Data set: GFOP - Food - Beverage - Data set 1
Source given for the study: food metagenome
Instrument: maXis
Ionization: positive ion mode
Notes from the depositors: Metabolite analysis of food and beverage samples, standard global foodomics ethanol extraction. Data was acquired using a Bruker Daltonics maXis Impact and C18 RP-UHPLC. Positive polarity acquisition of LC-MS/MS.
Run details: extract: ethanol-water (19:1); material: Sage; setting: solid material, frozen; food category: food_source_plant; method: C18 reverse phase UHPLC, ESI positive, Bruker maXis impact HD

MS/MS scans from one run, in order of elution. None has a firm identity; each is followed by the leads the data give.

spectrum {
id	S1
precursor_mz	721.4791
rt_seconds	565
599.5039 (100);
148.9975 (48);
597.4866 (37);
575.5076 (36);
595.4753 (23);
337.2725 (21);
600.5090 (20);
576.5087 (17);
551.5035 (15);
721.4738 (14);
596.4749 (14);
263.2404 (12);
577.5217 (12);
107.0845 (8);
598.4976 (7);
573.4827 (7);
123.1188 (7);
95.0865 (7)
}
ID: Ion formula C39H71NaO8P+; adduct and structure open.

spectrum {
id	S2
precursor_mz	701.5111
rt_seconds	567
575.5033 (100) <C37H67O4+ (C2H7O4P lost)>;
573.4873 (51) <C37H65O4+ (C2H9O4P lost)>;
576.5087 (34);
574.4948 (16) <C37H66O4+•>;
577.5146 (13);
313.2735 (12) <C19H37O3+>;
183.0432 (10) <C12H7O2+>;
263.2376 (7) <C18H31O+>;
95.0866 (6);
239.2383 (6);
699.9720 (6);
123.1178 (5);
121.1013 (5) <C9H13+>;
109.1011 (4) <C8H13+>;
135.1132 (4);
601.5181 (4);
149.1310 (3);
699.4747 (3)
}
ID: [M+H]+ of C39H73O8P; a weak lead is 1-palmitoyl-2-linoleoyl-glycero-3-phosphoethanol, CCCCCC=CCC=CCCCCCCCC(=O)OC(COC(=O)CCCCCCCCCCCCCCC)COP(=O)(O)OCC or something close to it.
Possible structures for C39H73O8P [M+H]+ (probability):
1-palmitoyl-2-linoleoyl-glycero-3-phosphoethanol, CCCCCC=CCC=CCCCCCCCC(=O)OC(COC(=O)CCCCCCCCCCCCCCC)COP(=O)(O)OCC 0.55
CCCCCC=CCC=CCCCCCCCC(=O)OCC(COP(=O)(O)OCC)OC(=O)CCCCCCCCCCCCCCC 0.13
CCCCCC=CCC=CCCCCCCCC(=O)OC(COC(=O)C(C)CCCCCCCCCCCCC)COP(=O)(O)OCC 0.03
none of these 0.29

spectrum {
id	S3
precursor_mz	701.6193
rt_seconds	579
575.5035 (100) <C37H67O4+ (C7H14N2 lost)>;
384.3271 (62) <C26H42NO+>;
576.5092 (44);
573.4882 (43) <C37H65O4+ (C7H16N2 lost)>;
401.3531 (34) <C26H45N2O+>;
385.3315 (24);
574.4918 (20);
183.0429 (18);
665.5951 (18);
577.5121 (17);
313.2743 (17) <C19H37O3+>;
402.3573 (15);
666.5993 (15);
699.4786 (14);
239.2373 (11) <C16H31O+>;
355.2966 (8) <C20H39N2O3+>;
95.0871 (7);
109.1015 (7) <C8H13+>
}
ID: Best ion formula, uncertain: C44H81N2O4+.
Possible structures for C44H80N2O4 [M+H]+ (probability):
CCCCCCC(O)CCCCCCCCCCC(=O)NCc1cccc(CNC(=O)CCCCCCCCCCC(O)CCCCCC)c1 0.14
CCCCCCC(O)CCCCCCCCCCC(=O)NCc1ccc(CNC(=O)CCCCCCCCCCC(O)CCCCCC)cc1 0.08
none of these 0.78

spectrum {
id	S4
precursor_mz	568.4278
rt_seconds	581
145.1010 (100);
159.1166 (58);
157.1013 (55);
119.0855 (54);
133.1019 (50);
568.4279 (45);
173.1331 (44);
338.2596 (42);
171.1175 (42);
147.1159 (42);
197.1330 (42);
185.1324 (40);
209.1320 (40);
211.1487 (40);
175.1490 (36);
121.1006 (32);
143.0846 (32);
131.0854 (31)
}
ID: Fragments with one fitting formula: 173.1331 C13H17+, 159.1166 C12H15+, 157.1013 C12H13+, 145.1010 C11H13+, 131.0854 C10H11+, 121.1006 C9H13+, 119.0855 C9H11+.

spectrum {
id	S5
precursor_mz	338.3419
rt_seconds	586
135.1172 (100) <C10H15+>;
338.3427 (73) <precursor>;
121.1008 (70) <C9H13+>;
97.1010 (68) <C7H13+>;
83.0860 (59) <C6H11+>;
128.1071 (58) <C7H14NO+>;
139.1116 (54) <C9H15O+ (C13H29N lost)>;
109.1001 (45);
111.0803 (45) <C7H11O+>;
149.1316 (44) <C11H17+ (C11H27NO lost)>;
125.0959 (44) <C8H13O+>;
100.0759 (43) <C5H10NO+>;
95.0863 (43) <C7H11+>;
114.0920 (42) <C6H12NO+>;
321.3162 (42) <C22H41O+ (NH3 lost)>;
97.0646 (42) <C6H9O+>;
303.3032 (42);
107.0851 (39) <C8H11+>
}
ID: Ion C22H44NO+, likely [M+H]+ of C22H43NO; structure open. Class: Fatty Acyls.

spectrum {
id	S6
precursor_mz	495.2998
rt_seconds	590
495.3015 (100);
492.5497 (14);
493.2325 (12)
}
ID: Best ion formula, uncertain: C33H39N2O2+. A better scan would help confirm this.

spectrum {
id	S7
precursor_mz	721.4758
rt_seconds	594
599.5040 (100);
148.9970 (84) <C2H7NaO4P+>;
575.5049 (52) <C37H67O4+ (C2H4NaO4P lost)>;
597.4851 (43) <C37H66NaO4+ (C2H5O4P lost)>;
576.5076 (27);
721.4797 (26) <precursor>;
595.4682 (25);
600.5065 (24);
337.2707 (20) <C19H38NaO3+>;
598.4905 (20);
263.2396 (16);
577.5178 (13);
596.4763 (10);
573.4907 (10);
95.0855 (10) <C7H11+>;
551.5037 (10) <C35H67O4+ (C4H4NaO4P lost)>;
183.0424 (9);
239.2391 (8)
}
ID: Ion formula C39H71NaO8P+; adduct and structure open.

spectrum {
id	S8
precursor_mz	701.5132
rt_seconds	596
575.5046 (100) <C37H67O4+ (C2H7O4P lost)>;
573.4888 (44) <C37H65O4+ (C2H9O4P lost)>;
576.5068 (42);
574.4912 (20);
577.5140 (18);
183.0414 (18) <C5H12O5P+>;
313.2756 (17);
239.2357 (10);
263.2345 (9);
109.1021 (7) <C8H13+>;
95.0872 (6);
337.2744 (6) <C21H37O3+>;
261.2221 (5) <C18H29O+>;
698.4554 (4);
245.2259 (4) <C18H29+>;
578.5196 (4);
699.4517 (4);
123.1170 (4)
}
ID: [M+H]+ of C39H73O8P; a weak lead is 1-palmitoyl-2-linoleoyl-glycero-3-phosphoethanol, CCCCCC=CCC=CCCCCCCCC(=O)OC(COC(=O)CCCCCCCCCCCCCCC)COP(=O)(O)OCC or something close to it.
Possible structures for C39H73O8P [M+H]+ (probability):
1-palmitoyl-2-linoleoyl-glycero-3-phosphoethanol, CCCCCC=CCC=CCCCCCCCC(=O)OC(COC(=O)CCCCCCCCCCCCCCC)COP(=O)(O)OCC 0.55
CCCCCC=CCC=CCCCCCCCC(=O)OCC(COP(=O)(O)OCC)OC(=O)CCCCCCCCCCCCCCC 0.13
CCCCCC=CCC=CCCCCCCCC(=O)OC(COC(=O)C(C)CCCCCCCCCCCCC)COP(=O)(O)OCC 0.03
none of these 0.29

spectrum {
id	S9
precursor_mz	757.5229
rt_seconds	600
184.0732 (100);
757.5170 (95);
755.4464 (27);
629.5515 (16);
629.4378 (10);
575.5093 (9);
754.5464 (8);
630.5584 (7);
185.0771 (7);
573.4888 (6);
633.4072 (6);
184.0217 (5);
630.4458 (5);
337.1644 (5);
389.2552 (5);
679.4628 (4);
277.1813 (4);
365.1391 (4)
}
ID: Best ion formula, uncertain: C41H75NO9P+. What was isolated is the M+1 isotope of that ion.

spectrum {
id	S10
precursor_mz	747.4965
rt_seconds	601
148.9973 (100) <C2H7NaO4P+>;
747.4927 (75) <precursor>;
621.4828 (67);
603.5339 (43);
745.4844 (31);
622.4855 (26);
601.5200 (23) <C39H69O4+ (C2H4NaO4P lost)>;
625.5181 (20) <C39H70NaO4+ (C2H3O4P lost)>;
195.0028 (19) <C3H9NaO6P+>;
599.5070 (18);
577.5153 (13) <C35H70NaO4+ (C6H3O4P lost)>;
604.5379 (13);
623.4869 (13);
467.2532 (11) <C23H41NaO6P+>;
600.5131 (10) <C39H68O4+•>;
167.0083 (9) <C2H9NaO5P+>;
621.4252 (8);
95.0853 (8) <C7H11+>
}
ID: Ion C41H73NaO8P+, likely [M+Na]+ of C41H73O8P; structure open. Class: Glycerophospholipids.
Possible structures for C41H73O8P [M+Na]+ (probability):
CCCCCC=CCC=CCCCCCCCC(=O)OCC(COP(=O)(O)OCC)OC(=O)CCCCCCCC=CCC=CCCCCC 0.30
CCCC=CCC=CCCCCCCCC(=O)OCC(COP(=O)(O)OCC)OC(=O)CCCCCCCCCC=CCC=CCCCCC 0.12
CCC=CCC=CCC=CCC=CCCC(=O)OC(COC(=O)CCCCCCCCCCCCCCCCCCC)COP(=O)(O)OCC 0.05
CCCCC=CCC=CCCCCCCCC(=O)OCC(COP(=O)(O)OCC)OC(=O)CCCCCCCC=CCC=CCCCCCC 0.04
none of these 0.49

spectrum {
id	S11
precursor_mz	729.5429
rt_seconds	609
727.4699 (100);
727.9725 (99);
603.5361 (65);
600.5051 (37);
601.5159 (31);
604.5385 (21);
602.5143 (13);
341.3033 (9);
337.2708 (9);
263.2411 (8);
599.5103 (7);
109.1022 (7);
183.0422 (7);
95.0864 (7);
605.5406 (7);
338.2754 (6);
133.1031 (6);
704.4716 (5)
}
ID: Ion formula C41H78O8P+; adduct and structure open. A better scan would help confirm this.

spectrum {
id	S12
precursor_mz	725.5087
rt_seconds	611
599.5035 (100) <C39H67O4+ (C2H7O4P lost)>;
148.9977 (43);
600.5066 (41);
597.4831 (41);
723.4946 (33);
603.5359 (32) <C39H71O4+ (C2H3O4P lost)>;
601.5190 (23) <C39H69O4+ (C2H5O4P lost)>;
598.4921 (18);
263.2371 (16) <C18H31O+>;
337.2737 (16) <C21H37O3+>;
622.0308 (16);
575.5048 (13) <C37H67O4+ (C4H7O4P lost)>;
183.0415 (12) <C5H12O5P+>;
123.1164 (10) <C9H15+>;
245.2254 (8) <C18H29+>;
725.5156 (8) <precursor>;
722.4809 (7);
135.1151 (6)
}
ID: Ion C41H74O8P+, likely [M+H]+ of C41H73O8P; structure open.
Possible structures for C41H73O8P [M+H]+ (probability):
CCCCCC=CCC=CCCCCCCCC(=O)OCC(COP(=O)(O)OCC)OC(=O)CCCCCCCC=CCC=CCCCCC 0.30
CCC=CCC=CCC=CCCCCCCCCCC(=O)OC(COC(=O)CCCCCCCC=CCCCCCC)COP(=O)(O)OCC 0.07
CCCCC=CCC=CCCCCCCCC(=O)OCC(COP(=O)(O)OCC)OC(=O)CCCCCCCC=CCC=CCCCCCC 0.03
none of these 0.60

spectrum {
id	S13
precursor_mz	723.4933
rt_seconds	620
148.9973 (100) <C2H7NaO4P+>;
599.5013 (92) <C37H68NaO4+ (C2H5O4P lost)>;
723.4900 (44) <precursor>;
597.4870 (35);
600.5079 (27);
595.4728 (25);
721.4712 (25);
575.5034 (18) <C37H67O4+ (C2H6NaO4P lost)>;
337.2715 (17) <C19H38NaO3+>;
601.5192 (16);
263.2374 (16) <C18H31O+>;
598.4882 (13);
123.1161 (11) <C9H15+>;
183.0403 (11);
577.5182 (11);
576.5075 (9);
573.4897 (9) <C37H65O4+ (C2H8NaO4P lost)>;
596.4733 (8)
}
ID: [M+Na]+ of C39H73O8P; a weak lead is CCCCCC=CCC=CCCCCCCCC(=O)OCC(COP(=O)(O)OCC)OC(=O)CCCCCCCCCCCCCCC or something close to it. Class: Glycerophospholipids. This ion alone may not settle the call.

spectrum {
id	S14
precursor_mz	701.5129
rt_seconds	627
575.5016 (100) <C37H67O4+ (C2H7O4P lost)>;
573.4874 (48) <C37H65O4+ (C2H9O4P lost)>;
576.5085 (39);
577.5162 (23);
574.4924 (20);
313.2740 (17) <C19H37O3+>;
183.0419 (13) <C5H12O5P+>;
239.2380 (12);
109.1024 (11);
263.2366 (10) <C18H31O+>;
337.2752 (7);
155.0090 (7);
698.4463 (6);
578.5245 (6);
95.0847 (5) <C7H11+>;
137.1321 (5) <C10H17+>;
123.1163 (5) <C9H15+>;
121.1016 (4) <C9H13+>
}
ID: [M+H]+ of C39H73O8P; a weak lead is 1-palmitoyl-2-linoleoyl-glycero-3-phosphoethanol, CCCCCC=CCC=CCCCCCCCC(=O)OC(COC(=O)CCCCCCCCCCCCCCC)COP(=O)(O)OCC or something close to it.
Possible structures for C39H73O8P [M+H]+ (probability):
1-palmitoyl-2-linoleoyl-glycero-3-phosphoethanol, CCCCCC=CCC=CCCCCCCCC(=O)OC(COC(=O)CCCCCCCCCCCCCCC)COP(=O)(O)OCC 0.55
CCCCCC=CCC=CCCCCCCCC(=O)OCC(COP(=O)(O)OCC)OC(=O)CCCCCCCCCCCCCCC 0.13
CCCCCC=CCC=CCCCCCCCC(=O)OC(COC(=O)C(C)CCCCCCCCCCCCC)COP(=O)(O)OCC 0.03
none of these 0.29

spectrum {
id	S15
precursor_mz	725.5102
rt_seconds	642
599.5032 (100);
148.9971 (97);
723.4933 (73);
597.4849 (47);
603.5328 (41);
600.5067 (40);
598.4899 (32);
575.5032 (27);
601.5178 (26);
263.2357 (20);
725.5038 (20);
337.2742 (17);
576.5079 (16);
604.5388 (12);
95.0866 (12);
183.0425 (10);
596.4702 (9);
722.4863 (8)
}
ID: Ion C41H74O8P+, likely [M+H]+ of C41H73O8P; structure open.
